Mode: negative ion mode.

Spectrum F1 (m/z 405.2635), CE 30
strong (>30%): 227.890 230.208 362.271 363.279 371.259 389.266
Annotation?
The ion is C24H37O5-. This ion alone may not settle the call. tR 4.7 min.

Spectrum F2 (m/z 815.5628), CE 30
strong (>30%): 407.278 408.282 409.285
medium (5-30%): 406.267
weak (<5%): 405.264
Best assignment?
The ion is C48H79O10-. tR 4.7 min.

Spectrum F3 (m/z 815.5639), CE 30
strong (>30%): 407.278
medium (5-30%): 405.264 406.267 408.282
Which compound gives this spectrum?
Tentative composition C48H79O10-. tR 4.7 min.

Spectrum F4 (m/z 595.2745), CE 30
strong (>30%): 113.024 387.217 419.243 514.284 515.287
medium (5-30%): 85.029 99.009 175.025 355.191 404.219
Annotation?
C30H43O12-; most likely C30H44O12 as [M-H]-. No structure assigned. (p = 0.99). tR 4.7 min.
Fragment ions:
  85.029 C4H5O2-
  99.009 C4H3O3-
  113.024 C5H5O3-
  175.025 C6H7O6-
  355.191 C22H27O4-
  387.217 C23H31O5-
  404.219 C23H32O6-•
  419.243 C24H35O6-

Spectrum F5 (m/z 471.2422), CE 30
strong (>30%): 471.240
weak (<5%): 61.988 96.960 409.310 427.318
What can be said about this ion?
The ion is C24H39O7S-. A better scan would help confirm this. tR 4.7 min.

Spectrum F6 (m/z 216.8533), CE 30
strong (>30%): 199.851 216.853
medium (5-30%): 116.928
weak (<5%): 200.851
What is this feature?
Reads as inorganic or metal-containing ion. (p = 0.80). tR 4.7 min.

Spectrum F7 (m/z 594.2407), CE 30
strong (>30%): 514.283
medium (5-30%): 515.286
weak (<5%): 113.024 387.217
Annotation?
C26H44NO10S2-; most likely C26H45NO10S2 as [M-H]-. No structure assigned. Class: Steroids and steroid derivatives. (p = 0.89). tR 4.7 min.
Possible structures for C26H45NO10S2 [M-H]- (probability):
  CC(CCC(=O)NCCS(=O)(=O)O)C1CCC2C3C(OS(=O)(=O)O)CC4CC(O)CCC4(C)C3CC(O)C12C: 12%
  CC(CCC(=O)NCCS(=O)(=O)O)C1CCC2C3C(OS(=O)(=O)O)C(O)C4CC(O)CCC4(C)C3CCC12C: 10%
  3-Sulfocholyltaurine, CC(CCC(=O)NCCS(=O)(=O)O)C1CCC2C3C(O)CC4CC(OS(=O)(=O)O)CCC4(C)C3CC(O)C12C: 10%
  not listed: 68%
Fragment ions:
  514.283 C26H44NO7S- (loss of SO3)

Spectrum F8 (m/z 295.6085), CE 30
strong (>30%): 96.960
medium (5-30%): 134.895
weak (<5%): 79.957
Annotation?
Reads as inorganic or metal-containing ion. (p = 0.80). tR 4.7 min.

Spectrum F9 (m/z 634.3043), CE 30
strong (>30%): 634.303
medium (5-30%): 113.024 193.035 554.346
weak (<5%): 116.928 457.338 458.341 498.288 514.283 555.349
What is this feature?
Tentative composition C33H48NO9S-. tR 4.7 min.

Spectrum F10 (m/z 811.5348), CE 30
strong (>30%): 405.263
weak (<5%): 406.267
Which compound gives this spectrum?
Tentative composition C48H75O10-. Class: Steroids and steroid derivatives. (p = 0.89). tR 4.8 min.
Fragment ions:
  405.263 C24H37O5-

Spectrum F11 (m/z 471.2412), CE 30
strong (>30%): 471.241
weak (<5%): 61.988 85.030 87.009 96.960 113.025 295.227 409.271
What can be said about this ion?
The ion is C24H39O7S-. Class: Steroids and steroid derivatives. A better scan would help confirm this. (p = 0.98). tR 4.8 min.
Fragment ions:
  85.030 C4H5O2-
  87.009 C3H3O3-
  96.960 HO4S-
  113.025 C5H5O3-
  295.227 C18H31O3-
  471.241 precursor

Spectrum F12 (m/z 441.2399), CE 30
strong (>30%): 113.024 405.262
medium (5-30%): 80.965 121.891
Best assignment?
Tentative composition C24H38ClO5-. A better scan would help confirm this. tR 4.8 min.

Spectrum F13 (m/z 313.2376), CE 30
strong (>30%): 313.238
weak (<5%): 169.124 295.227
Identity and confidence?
Tentatively the lipid FA 18:1;O2 (C18H34O4, [M-H]-). A better scan would help confirm this. (p = 0.62). tR 4.8 min.
Fragment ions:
  169.124 C10H17O2-
  295.227 C18H31O3- (loss of H2O)
  313.238 precursor

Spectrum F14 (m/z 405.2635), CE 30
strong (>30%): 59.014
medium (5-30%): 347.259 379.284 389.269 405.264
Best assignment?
C24H37O5-; most likely C24H38O5 as [M-H]-. No structure assigned. (p = 0.73). tR 4.8 min.
Fragment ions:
  59.014 C2H3O2-
  347.259 C22H35O3- (loss of C2H2O2)
  405.264 precursor

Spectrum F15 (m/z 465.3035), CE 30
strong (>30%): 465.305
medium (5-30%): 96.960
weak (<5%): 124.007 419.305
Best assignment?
Tentatively cholesterol sulfate, CC(C)CCCC(C)C1CCC2C3CC=C4CC(OS(=O)(=O)O)CCC4(C)C3CCC12C or a related isomer (C27H46O4S, [M-H]-). Class: Steroids and steroid derivatives. (p = 0.52). tR 4.8 min.
Possible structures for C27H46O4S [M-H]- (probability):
  cholesterol sulfate, CC(C)CCCC(C)C1CCC2C3CC=C4CC(OS(=O)(=O)O)CCC4(C)C3CCC12C: 36%
  CC(C)CCCC(C)C1CCC2C3CC=C4C(OS(=O)(=O)O)CCCC4(C)C3CCC12C: 14%
  CC(CCC(C)(C)C)C1CCC2C3CC=C4CC(OS(=O)(=O)O)CCC4(C)C3CCC12C: 9%
  CC(C)CCCC(C)C1CC2C3CC=C4CC(OS(=O)(=O)O)CCC4(C)C3CCC2(C)C1: 6%
  CC(C)CCCC(C)C1CCC2C3CC=C4CCCC(OS(=O)(=O)O)C4(C)C3CCC12C: 4%
  not listed: 31%
Fragment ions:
  96.960 HO4S-
  465.305 precursor

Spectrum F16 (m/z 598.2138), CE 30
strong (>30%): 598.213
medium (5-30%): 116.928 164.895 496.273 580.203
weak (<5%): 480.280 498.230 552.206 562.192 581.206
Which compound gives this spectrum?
Mass differences fit H2O to 580.203, 2 H2O to 562.192. No formula scored well. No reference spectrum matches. tR 4.8 min.

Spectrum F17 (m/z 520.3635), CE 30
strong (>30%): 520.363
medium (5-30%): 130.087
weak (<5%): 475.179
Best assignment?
C30H50NO6-; most likely C30H51NO6 as [M-H]-. No structure assigned. Class: Steroids and steroid derivatives. A better scan would help confirm this. (p = 0.91). tR 4.8 min.
Possible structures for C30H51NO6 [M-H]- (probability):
  Leucocholic acid, CC(C)CC(NC(=O)CCC(C)C1CCC2C3C(O)CC4CC(O)CCC4(C)C3CC(O)C12C)C(=O)O: 16%
  CC(C)CC(NC(=O)CCC(C)C1CCC2C3C(O)C(O)C4CC(O)CCC4(C)C3CCC12C)C(=O)O (in silico): 4%
  CC(CCC(=O)NCCCCCC(=O)O)C1CCC2C3C(O)CC4CC(O)CCC4(C)C3CC(O)C12C: 3%
  Ile-CA, CCC(C)C(NC(=O)CCC(C)C1CCC2C3C(O)CC4CC(O)CCC4(C)C3CC(O)C12C)C(=O)O: 3%
  not listed: 74%
Fragment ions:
  130.087 C6H12NO2-
  520.363 precursor

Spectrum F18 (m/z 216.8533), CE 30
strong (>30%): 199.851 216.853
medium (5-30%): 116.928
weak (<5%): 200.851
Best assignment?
Reads as inorganic or metal-containing ion. (p = 0.80). tR 4.8 min.

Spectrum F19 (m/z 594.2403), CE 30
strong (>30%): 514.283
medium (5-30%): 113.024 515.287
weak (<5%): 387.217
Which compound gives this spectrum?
C26H44NO10S2-; most likely C26H45NO10S2 as [M-H]-. No structure assigned. Class: Steroids and steroid derivatives. (p = 0.88). tR 4.8 min.
Possible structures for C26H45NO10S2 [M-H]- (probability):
  CC(CCC(=O)NCCS(=O)(=O)O)C1CCC2C3C(OS(=O)(=O)O)CC4CC(O)CCC4(C)C3CC(O)C12C: 12%
  CC(CCC(=O)NCCS(=O)(=O)O)C1CCC2C3C(OS(=O)(=O)O)C(O)C4CC(O)CCC4(C)C3CCC12C: 10%
  3-Sulfocholyltaurine, CC(CCC(=O)NCCS(=O)(=O)O)C1CCC2C3C(O)CC4CC(OS(=O)(=O)O)CCC4(C)C3CC(O)C12C: 10%
  not listed: 68%
Fragment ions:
  113.024 C5H5O3-
  514.283 C26H44NO7S- (loss of SO3)

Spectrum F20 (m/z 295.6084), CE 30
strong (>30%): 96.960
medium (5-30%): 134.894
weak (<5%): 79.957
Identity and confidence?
Reads as inorganic or metal-containing ion. (p = 0.80). tR 4.8 min.

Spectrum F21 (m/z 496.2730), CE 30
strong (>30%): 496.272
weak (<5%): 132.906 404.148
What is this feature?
Tentative composition C26H42NO6S-. This ion alone may not settle the call. tR 4.8 min.

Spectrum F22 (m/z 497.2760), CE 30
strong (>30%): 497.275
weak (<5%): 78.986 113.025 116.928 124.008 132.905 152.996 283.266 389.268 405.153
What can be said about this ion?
Tentative composition C26H41O9-. This ion alone may not settle the call. tR 4.8 min.

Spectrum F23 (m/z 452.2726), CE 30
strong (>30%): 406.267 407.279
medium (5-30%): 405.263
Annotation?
The ion is C25H39O7-. Class: Steroids and steroid derivatives. The selected precursor is its M+1 isotope peak. (p = 0.98). tR 4.8 min.

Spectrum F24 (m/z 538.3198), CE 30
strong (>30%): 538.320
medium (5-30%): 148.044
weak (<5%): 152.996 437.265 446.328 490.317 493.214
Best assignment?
Likely Met-CA, CSCCC(NC(=O)CCC(C)C1CCC2C3C(O)CC4CC(O)CCC4(C)C3CC(O)C12C)C(=O)O or a close isomer (C29H49NO6S, [M-H]-). tR 4.8 min.

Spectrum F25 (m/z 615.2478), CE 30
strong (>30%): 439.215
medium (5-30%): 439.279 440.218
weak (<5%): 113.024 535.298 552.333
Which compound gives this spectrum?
Tentative formulas, best first: C36H37F2N2O3S- (score 0.59, explains 80%). If right, neutral C36H38F2N2O3S, [M-H]-. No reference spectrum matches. tR 4.8 min.

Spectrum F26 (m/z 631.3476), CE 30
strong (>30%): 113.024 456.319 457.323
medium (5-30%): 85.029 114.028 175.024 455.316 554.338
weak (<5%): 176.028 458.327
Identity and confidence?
C35H51O10-; most likely C35H52O10 as [M-H]-. No structure assigned. Some main peaks are unassigned, so the spectrum may be mixed. tR 4.8 min.

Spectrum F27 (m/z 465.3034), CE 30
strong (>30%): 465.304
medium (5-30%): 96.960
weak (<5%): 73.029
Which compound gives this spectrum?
Likely cholesterol sulfate, CC(C)CCCC(C)C1CCC2C3CC=C4CC(OS(=O)(=O)O)CCC4(C)C3CCC12C or a close isomer (C27H46O4S, [M-H]-). Class: Steroids and steroid derivatives. (p = 0.83). tR 4.9 min.
Possible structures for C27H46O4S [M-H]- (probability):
  cholesterol sulfate, CC(C)CCCC(C)C1CCC2C3CC=C4CC(OS(=O)(=O)O)CCC4(C)C3CCC12C: 42%
  CC(CCC(C)(C)C)C1CCC2C3CC=C4CC(OS(=O)(=O)O)CCC4(C)C3CCC12C: 4%
  CC(C)CCCC(C)C1CC2C3CC=C4CC(OS(=O)(=O)O)CCC4(C)C3CCC2(C)C1: 3%
  CC(C)CCCC(C)C1CCC2C3CC=C4CCCC(OS(=O)(=O)O)C4(C)C3CCC12C: 3%
  not listed: 48%
Fragment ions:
  73.029 C3H5O2-
  96.960 HO4S-
  465.304 precursor

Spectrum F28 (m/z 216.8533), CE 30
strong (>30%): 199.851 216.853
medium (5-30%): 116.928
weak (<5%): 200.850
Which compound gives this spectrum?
Reads as inorganic or metal-containing ion. (p = 0.80). tR 4.9 min.

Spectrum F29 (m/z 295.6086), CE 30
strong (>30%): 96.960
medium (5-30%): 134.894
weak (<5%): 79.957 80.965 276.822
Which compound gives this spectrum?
Reads as inorganic or metal-containing ion. (p = 0.80). tR 4.9 min.

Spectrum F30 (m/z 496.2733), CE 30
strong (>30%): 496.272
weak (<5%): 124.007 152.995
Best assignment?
Tentative composition C26H42NO6S-. This ion alone may not settle the call. (p = 0.55). tR 4.9 min.
Fragment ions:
  124.007 C2H6NO3S-
  496.272 precursor

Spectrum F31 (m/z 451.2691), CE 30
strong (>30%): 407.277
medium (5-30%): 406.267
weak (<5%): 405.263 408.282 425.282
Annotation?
Tentative composition C25H39O7-. This ion alone may not settle the call. tR 4.9 min.

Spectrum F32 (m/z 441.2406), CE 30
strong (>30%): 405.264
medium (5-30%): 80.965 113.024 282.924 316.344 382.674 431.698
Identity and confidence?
C24H38ClO5-; most likely C24H38O5 as [M+Cl]-. No structure assigned. Class: Steroids and steroid derivatives. A better scan would help confirm this. (p = 0.77). tR 4.9 min.
Possible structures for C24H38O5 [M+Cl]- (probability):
  3-Dehydrocholic acid, CC(CCC(=O)O)C1CCC2C3C(O)CC4CC(=O)CCC4(C)C3CC(O)C12C: 30%
  not listed: 70%
Fragment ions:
  113.024 C5H5O3-
  405.264 C24H37O5- (loss of HCl)

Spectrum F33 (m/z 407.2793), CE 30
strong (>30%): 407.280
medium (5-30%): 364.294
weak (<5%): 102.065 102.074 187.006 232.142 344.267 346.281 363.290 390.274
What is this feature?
Tentative composition C24H39O5-. May be an in-source fragment. tR 4.9 min.

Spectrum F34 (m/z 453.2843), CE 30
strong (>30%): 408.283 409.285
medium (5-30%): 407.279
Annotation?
The ion is C25H41O7-. Some main peaks are unassigned, so the spectrum may be mixed. tR 4.9 min.

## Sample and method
Organism: Mus musculus
Acquired on: Thermo Orbitrap Exploris 120
Study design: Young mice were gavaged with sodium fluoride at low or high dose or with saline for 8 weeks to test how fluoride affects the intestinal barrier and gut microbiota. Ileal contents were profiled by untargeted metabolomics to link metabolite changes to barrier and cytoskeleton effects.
Extract: 80% methanol-water
Dose: 0 mg/kg
Time: 8 weeks
Strain: C57BL/6J
Material: ileal contents
Treatment: saline control (gavage)
Title: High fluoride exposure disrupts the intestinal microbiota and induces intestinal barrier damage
